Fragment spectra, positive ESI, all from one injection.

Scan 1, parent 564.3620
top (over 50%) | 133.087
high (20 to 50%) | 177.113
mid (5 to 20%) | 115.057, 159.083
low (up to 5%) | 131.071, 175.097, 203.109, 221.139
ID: Likely dodecaethylene glycol, OCCOCCOCCOCCOCCOCCOCCOCCOCCOCCOCCOCCO (C24H50O13, [M+NH4]+). Likely class: Organooxygen compounds. Confidence 0.75. RT = 156 s.
Chance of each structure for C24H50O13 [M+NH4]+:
  75% dodecaethylene glycol, OCCOCCOCCOCCOCCOCCOCCOCCOCCOCCOCCOCCO
  25% other
Assigned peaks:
  m/z 131.071 C6H11O3+
  m/z 133.087 C6H13O3+
  m/z 177.113 C8H17O4+

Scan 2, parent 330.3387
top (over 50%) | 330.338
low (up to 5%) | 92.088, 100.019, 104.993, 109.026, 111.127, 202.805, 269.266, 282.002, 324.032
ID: Best ion formula, uncertain: C20H44NO2+. A better scan would help confirm this. RT = 110 s

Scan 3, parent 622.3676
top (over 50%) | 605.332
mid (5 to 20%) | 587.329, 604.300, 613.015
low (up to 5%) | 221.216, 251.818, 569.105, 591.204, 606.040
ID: Best ion formula, uncertain: C26H56NO15+. Another ion of the same compound would help confirm this. RT = 135 s

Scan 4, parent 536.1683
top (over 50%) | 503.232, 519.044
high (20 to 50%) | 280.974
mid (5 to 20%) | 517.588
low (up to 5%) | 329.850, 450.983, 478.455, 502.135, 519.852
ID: Reads as siloxane background ion. A better scan would help confirm this. Confidence 0.93. RT = 117 s

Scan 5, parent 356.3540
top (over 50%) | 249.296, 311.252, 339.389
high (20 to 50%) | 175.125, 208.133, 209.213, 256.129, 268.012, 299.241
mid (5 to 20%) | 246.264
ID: The ion is C22H46NO2+. Much of the strong signal is not assigned to this ion. RT = 78 s

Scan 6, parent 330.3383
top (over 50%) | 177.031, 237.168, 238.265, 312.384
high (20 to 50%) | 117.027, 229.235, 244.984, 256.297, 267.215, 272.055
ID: Best ion formula, uncertain: C20H44NO2+. Much of the strong signal is not assigned to this ion. RT = 68 s

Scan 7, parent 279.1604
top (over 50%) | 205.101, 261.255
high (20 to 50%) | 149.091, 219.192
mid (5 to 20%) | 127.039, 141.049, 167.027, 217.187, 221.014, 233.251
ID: Best ion formula, uncertain: C16H23O4+. Much of the strong signal is not assigned to this ion. RT = 64 s

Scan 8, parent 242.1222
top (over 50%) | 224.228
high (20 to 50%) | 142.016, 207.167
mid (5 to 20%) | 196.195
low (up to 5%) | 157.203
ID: Best ion formula, uncertain: C12H20NO2S+. A better scan would help confirm this. Much of the strong signal is not assigned to this ion. RT = 91 s

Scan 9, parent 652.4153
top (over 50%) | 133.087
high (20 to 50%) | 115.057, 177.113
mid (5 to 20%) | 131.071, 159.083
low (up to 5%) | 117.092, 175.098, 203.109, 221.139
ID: Likely HO-PEG14-OH, OCCOCCOCCOCCOCCOCCOCCOCCOCCOCCOCCOCCOCCOCCO (C28H58O15, [M+NH4]+). Likely class: Organooxygen compounds. Confidence 0.80. RT = 157 s.
Chance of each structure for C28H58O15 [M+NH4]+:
  80% HO-PEG14-OH, OCCOCCOCCOCCOCCOCCOCCOCCOCCOCCOCCOCCOCCOCCO
  20% other
Assigned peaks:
  m/z 117.092 C6H13O2+
  m/z 131.071 C6H11O3+
  m/z 133.087 C6H13O3+
  m/z 177.113 C8H17O4+

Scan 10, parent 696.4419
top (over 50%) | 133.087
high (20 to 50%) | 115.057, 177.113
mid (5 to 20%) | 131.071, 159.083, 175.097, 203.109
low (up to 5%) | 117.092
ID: Tentatively HO-PEG15-OH, OCCOCCOCCOCCOCCOCCOCCOCCOCCOCCOCCOCCOCCOCCOCCO (C30H62O16, [M+NH4]+). Likely class: Organooxygen compounds. Confidence 0.58. RT = 159 s.
Chance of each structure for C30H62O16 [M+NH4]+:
  58% HO-PEG15-OH, OCCOCCOCCOCCOCCOCCOCCOCCOCCOCCOCCOCCOCCOCCOCCO
  42% other
Assigned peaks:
  m/z 117.092 C6H13O2+
  m/z 131.071 C6H11O3+
  m/z 133.087 C6H13O3+
  m/z 175.097 C8H15O4+
  m/z 177.113 C8H17O4+

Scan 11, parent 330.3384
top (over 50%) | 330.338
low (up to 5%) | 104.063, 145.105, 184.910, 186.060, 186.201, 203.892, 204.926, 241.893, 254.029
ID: Best ion formula, uncertain: C20H44NO2+. RT = 78 s

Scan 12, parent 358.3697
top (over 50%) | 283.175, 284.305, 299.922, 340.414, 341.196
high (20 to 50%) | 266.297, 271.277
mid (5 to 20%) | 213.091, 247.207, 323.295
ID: Best ion formula, uncertain: C22H48NO2+. Much of the strong signal is not assigned to this ion. RT = 59 s

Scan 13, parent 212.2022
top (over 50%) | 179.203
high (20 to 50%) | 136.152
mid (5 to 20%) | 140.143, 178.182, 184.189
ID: Best ion formula, uncertain: C13H26NO+. A better scan would help confirm this. Much of the strong signal is not assigned to this ion. RT = 115 s

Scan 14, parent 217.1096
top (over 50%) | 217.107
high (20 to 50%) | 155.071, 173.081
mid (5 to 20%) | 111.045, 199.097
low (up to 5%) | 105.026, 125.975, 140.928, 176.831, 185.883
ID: Low-mass fragments fit 155.071 C8H11O3+. RT = 93 s

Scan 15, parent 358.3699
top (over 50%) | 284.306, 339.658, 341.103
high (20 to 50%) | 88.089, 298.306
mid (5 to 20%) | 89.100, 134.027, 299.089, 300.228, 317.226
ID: Best ion formula, uncertain: C22H48NO2+. Much of the strong signal is not assigned to this ion. RT = 112 s

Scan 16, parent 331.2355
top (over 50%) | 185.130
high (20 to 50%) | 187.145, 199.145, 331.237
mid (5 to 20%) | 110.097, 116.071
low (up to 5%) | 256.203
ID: Candidate ion formulas, none certain: C15H31N4O4+ (score 0.82, explains 97%). The first would be C15H30N4O4 as [M+H]+. Under C15H31N4O4+: fragments: 256.203 C13H26N3O2+, 199.145 C10H19N2O2+, 187.145 C9H19N2O2+, 185.130 C9H17N2O2+, 116.071 C5H10NO2+, 110.097 C7H12N+. RT = 161 s

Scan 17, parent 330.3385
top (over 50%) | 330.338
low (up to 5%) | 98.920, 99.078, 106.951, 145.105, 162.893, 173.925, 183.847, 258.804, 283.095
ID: Best ion formula, uncertain: C20H44NO2+. A better scan would help confirm this. RT = 121 s

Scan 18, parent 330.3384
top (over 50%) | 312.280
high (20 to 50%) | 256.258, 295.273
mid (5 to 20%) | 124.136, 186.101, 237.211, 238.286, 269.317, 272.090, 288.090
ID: Best ion formula, uncertain: C20H44NO2+. Much of the strong signal is not assigned to this ion. RT = 78 s

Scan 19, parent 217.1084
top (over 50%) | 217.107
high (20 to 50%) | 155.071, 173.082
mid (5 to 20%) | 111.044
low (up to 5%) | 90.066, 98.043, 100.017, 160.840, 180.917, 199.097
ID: Best ion formula, uncertain: C10H17O5+. The call may need more than this one scan. Confidence 0.52. RT = 116 s.
Chance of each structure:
  6% bis(2-hydroxyethyl) hexanedioate, O=C(CCCCC(=O)OCCO)OCCO as [M+H-H2O]+
  6% Lactone G (AA-DEG), O=C1CCCCC(=O)OCCOCCO1 as [M+H]+
  4% 6-[2-(2-hydroxyethoxy)ethoxy]-6-oxohexanoic acid, O=C(O)CCCCC(=O)OCCOCCO as [M+H-H2O]+
  84% other
Assigned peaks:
  m/z 111.044 C6H7O2+
  m/z 155.071 C8H11O3+ loss of C2H6O2
  m/z 173.082 C8H13O4+ loss of C2H4O
  m/z 199.097 C10H15O4+ loss of H2O
  m/z 217.107 C10H17O5+ (precursor)

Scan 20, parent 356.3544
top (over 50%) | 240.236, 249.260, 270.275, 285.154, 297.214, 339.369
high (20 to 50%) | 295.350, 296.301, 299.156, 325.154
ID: Best ion formula, uncertain: C22H46NO2+. A better scan would help confirm this. Much of the strong signal is not assigned to this ion. RT = 110 s

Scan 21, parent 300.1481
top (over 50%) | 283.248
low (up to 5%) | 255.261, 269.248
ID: Best ion formula, uncertain: C14H23ClN3O2+. A better scan would help confirm this. Much of the strong signal is not assigned to this ion. RT = 88 s

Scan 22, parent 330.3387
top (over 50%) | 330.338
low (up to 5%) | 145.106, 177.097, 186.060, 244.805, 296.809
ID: Best ion formula, uncertain: C20H44NO2+. A better scan would help confirm this. RT = 100 s

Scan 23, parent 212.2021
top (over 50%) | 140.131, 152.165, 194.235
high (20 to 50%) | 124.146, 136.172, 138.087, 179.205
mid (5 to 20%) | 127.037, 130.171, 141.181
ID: Best ion formula, uncertain: C13H26NO+. A better scan would help confirm this. Much of the strong signal is not assigned to this ion. RT = 72 s

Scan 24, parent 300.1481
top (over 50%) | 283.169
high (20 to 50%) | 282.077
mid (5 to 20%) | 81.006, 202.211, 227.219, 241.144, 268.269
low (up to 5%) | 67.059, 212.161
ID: Best ion formula, uncertain: C14H23ClN3O2+. A better scan would help confirm this. Much of the strong signal is not assigned to this ion. RT = 98 s

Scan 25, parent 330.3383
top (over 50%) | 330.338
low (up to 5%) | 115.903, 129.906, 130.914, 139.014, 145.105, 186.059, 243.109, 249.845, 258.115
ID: Best ion formula, uncertain: C20H44NO2+. RT = 67 s

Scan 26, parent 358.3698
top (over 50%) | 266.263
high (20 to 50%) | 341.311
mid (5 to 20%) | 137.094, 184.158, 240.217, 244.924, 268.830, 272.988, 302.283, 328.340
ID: Best ion formula, uncertain: C22H48NO2+. Much of the strong signal is not assigned to this ion. RT = 91 s

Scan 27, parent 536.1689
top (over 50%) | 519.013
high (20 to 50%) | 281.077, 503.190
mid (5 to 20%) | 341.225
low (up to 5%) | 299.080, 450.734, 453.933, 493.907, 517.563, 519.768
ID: Reads as siloxane background ion. A better scan would help confirm this. Confidence 0.92. RT = 108 s

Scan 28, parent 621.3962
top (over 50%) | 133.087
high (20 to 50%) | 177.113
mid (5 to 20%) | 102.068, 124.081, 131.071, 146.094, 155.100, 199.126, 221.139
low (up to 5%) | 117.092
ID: Low-mass fragments fit 133.087 C6H13O3+, 131.071 C6H11O3+. Commonly read as 133.087 (polyethylene glycol unit), though other structures fit. RT = 137 s

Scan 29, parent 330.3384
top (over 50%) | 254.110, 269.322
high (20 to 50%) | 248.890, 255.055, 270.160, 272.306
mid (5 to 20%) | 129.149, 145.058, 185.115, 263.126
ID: The ion is C20H44NO2+. Much of the strong signal is not assigned to this ion. RT = 57 s

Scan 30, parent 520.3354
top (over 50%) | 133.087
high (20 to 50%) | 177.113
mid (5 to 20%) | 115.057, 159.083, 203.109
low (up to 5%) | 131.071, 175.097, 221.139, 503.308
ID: Likely undecaethylene glycol, OCCOCCOCCOCCOCCOCCOCCOCCOCCOCCOCCO (C22H46O12, [M+NH4]+). Likely class: Organooxygen compounds. Confidence 0.80. RT = 156 s.
Chance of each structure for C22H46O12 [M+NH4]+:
  80% undecaethylene glycol, OCCOCCOCCOCCOCCOCCOCCOCCOCCOCCOCCO
  20% other
Assigned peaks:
  m/z 131.071 C6H11O3+
  m/z 133.087 C6H13O3+
  m/z 177.113 C8H17O4+

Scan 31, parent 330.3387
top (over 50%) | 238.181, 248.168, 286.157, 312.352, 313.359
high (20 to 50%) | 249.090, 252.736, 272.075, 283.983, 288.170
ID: Best ion formula, uncertain: C20H44NO2+. A better scan would help confirm this. Much of the strong signal is not assigned to this ion. RT = 100 s

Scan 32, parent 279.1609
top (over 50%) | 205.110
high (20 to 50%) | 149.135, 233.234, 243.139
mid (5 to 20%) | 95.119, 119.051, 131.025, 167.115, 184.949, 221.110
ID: Best ion formula, uncertain: C16H23O4+. A better scan would help confirm this. Much of the strong signal is not assigned to this ion. RT = 118 s

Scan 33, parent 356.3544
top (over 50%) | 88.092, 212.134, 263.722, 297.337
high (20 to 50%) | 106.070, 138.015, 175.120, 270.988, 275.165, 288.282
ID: Best ion formula, uncertain: C22H46NO2+. A better scan would help confirm this. Much of the strong signal is not assigned to this ion. RT = 99 s

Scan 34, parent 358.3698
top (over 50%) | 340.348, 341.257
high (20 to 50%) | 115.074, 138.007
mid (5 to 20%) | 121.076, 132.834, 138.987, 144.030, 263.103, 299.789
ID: Best ion formula, uncertain: C22H48NO2+. Much of the strong signal is not assigned to this ion. RT = 70 s

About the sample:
Source: Homo sapiens
Instrument: LTQ Orbitrap Velos
Study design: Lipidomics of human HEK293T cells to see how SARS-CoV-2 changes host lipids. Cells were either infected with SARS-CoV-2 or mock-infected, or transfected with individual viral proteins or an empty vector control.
This injection: strain: HEK293T; material: cells; time: 48 h; treatment: viral protein NSP11 plasmid
Study: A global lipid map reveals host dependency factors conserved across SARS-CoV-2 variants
